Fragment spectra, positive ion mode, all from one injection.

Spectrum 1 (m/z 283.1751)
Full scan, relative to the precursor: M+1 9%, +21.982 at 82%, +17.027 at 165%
Small, 0-10% at m/z 84.9604 164.9206 177.1121 216.8565 216.8700.
Large, 10-100% at m/z 89.0602 [C4H9O2+ (piece *CCOCCO)] 133.0860 [C6H13O3+ (piece *CCOCCOCCO)].
Interpretation: [M+H]+ of C12H26O7, probably Hexaethylene glycol, OCCOCCOCCOCCOCCOCCO. Likely class: Organooxygen compounds. Confidence 0.81. It comes off at 97 s. Energy setting: 35.
Possible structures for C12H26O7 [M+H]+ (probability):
  Hexaethylene glycol, OCCOCCOCCOCCOCCOCCO: 0.81
  not listed: 0.19

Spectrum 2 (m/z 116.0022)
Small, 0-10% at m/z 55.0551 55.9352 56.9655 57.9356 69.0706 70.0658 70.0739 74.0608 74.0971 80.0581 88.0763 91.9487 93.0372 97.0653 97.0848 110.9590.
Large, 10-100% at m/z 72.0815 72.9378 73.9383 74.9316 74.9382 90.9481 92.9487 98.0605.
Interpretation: Likely inorganic or metal-containing ion. Confidence 0.80. The spectrum may be mixed. It comes off at 98 s. Energy setting: 35.

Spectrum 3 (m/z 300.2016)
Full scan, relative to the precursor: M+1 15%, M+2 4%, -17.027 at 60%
Small, 0-10% at m/z 84.9603 107.0706 177.1123 244.0134 262.0229 283.1756 290.0910.
Large, 10-100% at m/z 89.0602 [C4H9O2+ (piece *CCOCCO)] 133.0860 [C6H13O3+ (piece *CCOCCOCCO)] 217.2336.
Interpretation: [M+NH4]+ of C12H26O7, probably Hexaethylene glycol, OCCOCCOCCOCCOCCOCCO. Likely class: Organooxygen compounds. Confidence 0.89. It comes off at 96 s. Energy setting: 35.
Possible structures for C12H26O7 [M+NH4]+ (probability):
  Hexaethylene glycol, OCCOCCOCCOCCOCCOCCO: 0.89
  not listed: 0.11

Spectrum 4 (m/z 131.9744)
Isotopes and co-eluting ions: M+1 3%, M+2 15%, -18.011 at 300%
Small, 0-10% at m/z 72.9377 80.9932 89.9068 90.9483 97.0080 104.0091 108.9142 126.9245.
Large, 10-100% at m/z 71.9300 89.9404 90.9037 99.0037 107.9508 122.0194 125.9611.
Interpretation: Likely inorganic or metal-containing ion. Confidence 0.80. It comes off at 99 s. Energy setting: 35.

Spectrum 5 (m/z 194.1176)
Small, 0-10% at m/z 166.0723 167.0563 170.9730 177.0406.
Large, 10-100% at m/z 58.0659 [C3H8N+] 135.0441 [C8H7O2+ (C3H9N lost)] 194.1175 [C11H16NO2+ (precursor)].
Interpretation: Tentatively (4-carboxyphenyl)methyl-trimethylazanium, C[N+](C)(C)Cc1ccc(C(=O)O)cc1 (C11H16NO2, [M]+). Confidence 0.57. The spectrum may be mixed. It comes off at 99 s. Energy setting: 35.
Possible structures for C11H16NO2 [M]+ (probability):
  (4-carboxyphenyl)methyl-trimethylazanium, C[N+](C)(C)Cc1ccc(C(=O)O)cc1: 0.57
  (3-carboxyphenyl)methyl-trimethylazanium, C[N+](C)(C)Cc1cccc(C(=O)O)c1: 0.06
  not listed: 0.37

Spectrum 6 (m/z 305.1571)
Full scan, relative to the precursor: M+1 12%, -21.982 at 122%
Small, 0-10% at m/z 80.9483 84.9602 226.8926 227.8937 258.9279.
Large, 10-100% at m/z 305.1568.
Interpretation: Composition C12H26NaO7+; not identified further. This ion alone may not settle the call. It comes off at 97 s. Energy setting: 35.

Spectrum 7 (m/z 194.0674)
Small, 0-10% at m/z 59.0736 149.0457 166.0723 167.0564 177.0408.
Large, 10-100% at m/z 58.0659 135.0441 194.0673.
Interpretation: Ion formula probably C7H8N5O2+. The call may need more than this one scan. The spectrum may be mixed. It comes off at 97 s. Energy setting: 35.

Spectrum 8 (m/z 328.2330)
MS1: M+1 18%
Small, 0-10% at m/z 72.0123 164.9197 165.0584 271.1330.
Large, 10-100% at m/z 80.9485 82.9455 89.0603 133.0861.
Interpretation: No confident match or formula. It comes off at 97 s. Energy setting: 35.

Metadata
Acquired on: Thermo Q Exactive HF hybrid Orbitrap
Run type: pooled QC
This injection: material: Phytoplankton
Project: Kīlauea lava fuels phytoplankton bloom in the North Pacific Ocean - study of particulate metabolites
